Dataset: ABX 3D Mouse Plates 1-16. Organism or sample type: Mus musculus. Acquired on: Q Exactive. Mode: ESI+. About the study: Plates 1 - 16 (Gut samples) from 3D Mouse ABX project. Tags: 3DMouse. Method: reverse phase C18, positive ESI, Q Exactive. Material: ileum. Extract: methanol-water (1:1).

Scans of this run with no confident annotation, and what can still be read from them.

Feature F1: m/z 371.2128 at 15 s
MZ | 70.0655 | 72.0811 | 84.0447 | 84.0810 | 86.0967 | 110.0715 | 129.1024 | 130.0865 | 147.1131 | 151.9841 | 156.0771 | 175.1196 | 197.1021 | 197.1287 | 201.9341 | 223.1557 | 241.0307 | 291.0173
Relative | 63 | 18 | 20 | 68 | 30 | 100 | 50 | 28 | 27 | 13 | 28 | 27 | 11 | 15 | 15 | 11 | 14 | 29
label | C4H8N+ | C4H10N+ | C4H6NO+ | C5H10N+ | C5H12N+ | C5H8N3+ | C6H13N2O+ | C6H12NO2+ | C6H15N2O2+ | - | C6H10N3O2+ | C6H15N4O2+ | - | - | - | - | - | -
-> [2M+Na]+ of C6H14N4O2, probably Arginine, NC(N)=NCCCC(N)C(=O)O. Class: Carboxylic acids and derivatives. This ion alone may not settle the call.

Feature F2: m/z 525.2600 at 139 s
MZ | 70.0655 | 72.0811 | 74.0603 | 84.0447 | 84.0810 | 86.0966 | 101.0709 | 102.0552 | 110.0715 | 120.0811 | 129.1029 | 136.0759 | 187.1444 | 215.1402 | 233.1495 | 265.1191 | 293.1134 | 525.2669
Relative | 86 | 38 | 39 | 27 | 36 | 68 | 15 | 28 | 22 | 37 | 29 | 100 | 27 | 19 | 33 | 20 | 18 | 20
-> Low-mass fragments fit 136.0759 C8H10NO+, 129.1029 C6H13N2O+, 120.0811 C8H10N+, 110.0715 C5H8N3+, 102.0552 C4H8NO2+, 101.0709 C4H9N2O+, 86.0966 C5H12N+, 84.0810 C5H10N+, 84.0447 C4H6NO+, 74.0603 C3H8NO+, 72.0811 C4H10N+, 70.0655 C4H8N+. Tentative formulas, best first: C29H37N2O7+, score 0.44. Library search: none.

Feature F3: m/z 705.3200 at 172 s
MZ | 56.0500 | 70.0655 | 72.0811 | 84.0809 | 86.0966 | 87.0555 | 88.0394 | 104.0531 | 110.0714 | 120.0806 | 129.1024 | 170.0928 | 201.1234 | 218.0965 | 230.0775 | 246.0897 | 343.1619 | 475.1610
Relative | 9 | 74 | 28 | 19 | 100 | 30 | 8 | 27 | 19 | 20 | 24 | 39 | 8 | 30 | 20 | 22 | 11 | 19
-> Low-mass fragments fit 129.1024 C6H13N2O+, 120.0806 C8H10N+, 110.0714 C5H8N3+, 88.0394 C3H6NO2+, 87.0555 C3H7N2O+, 86.0966 C5H12N+, 84.0809 C5H10N+, 72.0811 C4H10N+, 70.0655 C4H8N+, 56.0500 C3H6N+. No confident formula. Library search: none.

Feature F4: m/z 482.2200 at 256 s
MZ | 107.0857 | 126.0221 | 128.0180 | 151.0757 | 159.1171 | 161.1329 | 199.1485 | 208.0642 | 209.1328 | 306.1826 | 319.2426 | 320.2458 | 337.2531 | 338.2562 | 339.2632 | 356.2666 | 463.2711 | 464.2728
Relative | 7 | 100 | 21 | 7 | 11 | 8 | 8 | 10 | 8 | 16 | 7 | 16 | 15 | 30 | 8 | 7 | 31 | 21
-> Low-mass fragments fit 161.1329 C12H17+, 159.1171 C12H15+, 107.0857 C8H11+. No confident formula. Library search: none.

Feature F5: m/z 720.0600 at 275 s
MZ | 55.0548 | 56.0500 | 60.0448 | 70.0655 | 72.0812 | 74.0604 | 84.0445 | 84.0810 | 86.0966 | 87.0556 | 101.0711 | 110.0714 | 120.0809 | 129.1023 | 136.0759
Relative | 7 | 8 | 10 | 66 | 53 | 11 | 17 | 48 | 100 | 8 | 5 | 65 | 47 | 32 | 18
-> Low-mass fragments fit 136.0759 C8H10NO+, 129.1023 C6H13N2O+, 120.0809 C8H10N+, 110.0714 C5H8N3+, 87.0556 C3H7N2O+, 86.0966 C5H12N+, 84.0810 C5H10N+, 84.0445 C4H6NO+, 74.0604 C3H8NO+, 72.0812 C4H10N+, 70.0655 C4H8N+, 60.0448 C2H6NO+, 56.0500 C3H6N+, 55.0548 C4H7+. No confident formula. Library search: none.

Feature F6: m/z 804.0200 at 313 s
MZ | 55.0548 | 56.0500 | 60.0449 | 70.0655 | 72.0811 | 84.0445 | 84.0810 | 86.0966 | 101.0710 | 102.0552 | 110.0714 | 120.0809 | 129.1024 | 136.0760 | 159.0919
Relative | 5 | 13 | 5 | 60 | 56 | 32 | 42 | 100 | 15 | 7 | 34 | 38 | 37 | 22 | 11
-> Low-mass fragments fit 159.0919 C10H11N2+, 136.0760 C8H10NO+, 129.1024 C6H13N2O+, 120.0809 C8H10N+, 110.0714 C5H8N3+, 102.0552 C4H8NO2+, 101.0710 C4H9N2O+, 86.0966 C5H12N+, 84.0810 C5H10N+, 84.0445 C4H6NO+, 72.0811 C4H10N+, 70.0655 C4H8N+, 56.0500 C3H6N+, 55.0548 C4H7+. No confident formula. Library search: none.
